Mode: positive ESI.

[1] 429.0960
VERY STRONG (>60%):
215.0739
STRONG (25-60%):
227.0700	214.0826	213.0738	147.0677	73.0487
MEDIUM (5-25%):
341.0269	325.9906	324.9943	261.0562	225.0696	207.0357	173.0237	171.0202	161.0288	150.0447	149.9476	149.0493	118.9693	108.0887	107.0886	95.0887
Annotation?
Small ions: 147.0677 C7H7N4+. It comes off at 969 s.

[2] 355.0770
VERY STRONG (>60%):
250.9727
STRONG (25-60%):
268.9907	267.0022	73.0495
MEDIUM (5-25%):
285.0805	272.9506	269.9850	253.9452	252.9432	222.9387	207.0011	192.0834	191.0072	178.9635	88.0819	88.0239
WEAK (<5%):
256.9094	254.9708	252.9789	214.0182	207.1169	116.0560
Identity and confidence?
Likely inorganic or metal-containing ion. This scan alone may not settle the call. It comes off at 924 s.

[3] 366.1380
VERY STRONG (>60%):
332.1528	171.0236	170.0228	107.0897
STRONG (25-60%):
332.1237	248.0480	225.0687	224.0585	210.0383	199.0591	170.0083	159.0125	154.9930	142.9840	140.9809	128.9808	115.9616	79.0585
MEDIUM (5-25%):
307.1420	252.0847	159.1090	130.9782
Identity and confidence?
Unknown. It comes off at 916 s.

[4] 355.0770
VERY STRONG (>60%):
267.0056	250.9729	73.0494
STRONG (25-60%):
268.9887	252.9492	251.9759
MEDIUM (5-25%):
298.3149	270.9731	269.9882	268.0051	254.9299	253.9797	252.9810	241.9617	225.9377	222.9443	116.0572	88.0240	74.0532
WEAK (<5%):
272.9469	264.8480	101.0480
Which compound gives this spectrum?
Likely inorganic or metal-containing ion. It comes off at 922 s.

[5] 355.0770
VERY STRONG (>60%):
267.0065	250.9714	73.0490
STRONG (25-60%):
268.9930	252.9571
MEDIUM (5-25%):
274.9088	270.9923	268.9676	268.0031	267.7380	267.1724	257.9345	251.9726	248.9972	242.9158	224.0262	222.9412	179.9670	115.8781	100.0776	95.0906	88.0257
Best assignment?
Likely inorganic or metal-containing ion. It comes off at 922 s.

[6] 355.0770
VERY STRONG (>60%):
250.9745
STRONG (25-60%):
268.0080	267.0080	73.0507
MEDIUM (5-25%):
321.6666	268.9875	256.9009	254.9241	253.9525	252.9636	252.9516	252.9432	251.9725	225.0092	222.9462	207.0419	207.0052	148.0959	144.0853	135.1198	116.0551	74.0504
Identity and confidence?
Likely inorganic or metal-containing ion. It comes off at 896 s.

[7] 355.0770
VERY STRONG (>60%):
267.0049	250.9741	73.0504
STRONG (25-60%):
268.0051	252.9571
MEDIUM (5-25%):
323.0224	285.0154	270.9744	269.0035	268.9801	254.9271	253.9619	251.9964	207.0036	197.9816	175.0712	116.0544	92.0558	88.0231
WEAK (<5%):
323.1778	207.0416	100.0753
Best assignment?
Likely inorganic or metal-containing ion. It comes off at 921 s.

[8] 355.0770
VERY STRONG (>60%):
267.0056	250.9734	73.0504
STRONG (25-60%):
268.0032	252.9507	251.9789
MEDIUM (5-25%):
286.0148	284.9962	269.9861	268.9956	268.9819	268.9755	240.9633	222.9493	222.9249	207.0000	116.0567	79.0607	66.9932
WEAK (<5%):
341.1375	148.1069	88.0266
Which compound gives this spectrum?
Likely inorganic or metal-containing ion. It comes off at 920 s.

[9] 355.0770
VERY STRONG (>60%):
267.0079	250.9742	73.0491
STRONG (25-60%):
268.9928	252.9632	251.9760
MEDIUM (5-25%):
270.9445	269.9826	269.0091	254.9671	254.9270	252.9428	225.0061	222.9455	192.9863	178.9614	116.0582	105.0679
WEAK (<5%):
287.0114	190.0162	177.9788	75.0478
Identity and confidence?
Likely inorganic or metal-containing ion. It comes off at 923 s.

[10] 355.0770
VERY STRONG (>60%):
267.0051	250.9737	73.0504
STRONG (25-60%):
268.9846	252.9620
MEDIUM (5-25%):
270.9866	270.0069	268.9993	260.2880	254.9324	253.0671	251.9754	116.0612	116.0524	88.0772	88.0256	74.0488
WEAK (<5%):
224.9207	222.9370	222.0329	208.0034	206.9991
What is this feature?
Likely inorganic or metal-containing ion. It comes off at 896 s.

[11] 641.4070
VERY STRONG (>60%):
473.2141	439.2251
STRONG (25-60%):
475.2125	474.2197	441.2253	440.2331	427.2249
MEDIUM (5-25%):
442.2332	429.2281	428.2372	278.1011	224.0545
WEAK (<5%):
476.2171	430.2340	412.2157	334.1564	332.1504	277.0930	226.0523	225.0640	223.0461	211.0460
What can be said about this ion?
Tentative formulas, best first: C33H57N2O10+, score 0.12. It comes off at 897 s.

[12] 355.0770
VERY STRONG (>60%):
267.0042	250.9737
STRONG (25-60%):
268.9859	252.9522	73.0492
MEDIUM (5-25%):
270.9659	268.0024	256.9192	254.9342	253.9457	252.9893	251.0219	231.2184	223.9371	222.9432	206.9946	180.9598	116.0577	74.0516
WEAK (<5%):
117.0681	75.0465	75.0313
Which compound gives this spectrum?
Likely inorganic or metal-containing ion. It comes off at 898 s.

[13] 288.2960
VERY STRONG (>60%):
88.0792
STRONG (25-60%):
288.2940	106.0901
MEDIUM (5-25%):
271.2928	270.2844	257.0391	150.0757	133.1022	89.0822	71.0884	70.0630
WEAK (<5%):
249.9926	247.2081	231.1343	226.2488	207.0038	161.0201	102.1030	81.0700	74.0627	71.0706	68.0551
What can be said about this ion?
Losses from the precursor: H2O to 270.2844. It comes off at 943 s.

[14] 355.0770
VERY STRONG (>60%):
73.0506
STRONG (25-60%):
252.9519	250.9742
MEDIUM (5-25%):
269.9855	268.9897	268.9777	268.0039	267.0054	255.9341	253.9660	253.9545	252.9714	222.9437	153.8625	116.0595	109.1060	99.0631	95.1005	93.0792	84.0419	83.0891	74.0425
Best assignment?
Likely inorganic or metal-containing ion. This scan alone may not settle the call. It comes off at 925 s.

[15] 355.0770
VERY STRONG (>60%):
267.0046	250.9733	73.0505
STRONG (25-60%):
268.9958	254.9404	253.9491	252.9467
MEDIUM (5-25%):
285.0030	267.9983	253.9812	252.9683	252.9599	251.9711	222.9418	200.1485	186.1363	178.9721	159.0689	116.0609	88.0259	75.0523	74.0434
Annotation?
Likely inorganic or metal-containing ion. It comes off at 895 s.

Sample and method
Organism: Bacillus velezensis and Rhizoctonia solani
MS platform: Xevo G2 Q-Tof
Preparation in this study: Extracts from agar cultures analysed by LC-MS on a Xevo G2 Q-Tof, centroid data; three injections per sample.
Sample: treatment: co-culture with R. solani; setting: co-culture zone, B. velezensis side
Title: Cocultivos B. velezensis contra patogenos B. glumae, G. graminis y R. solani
Tags: coculture
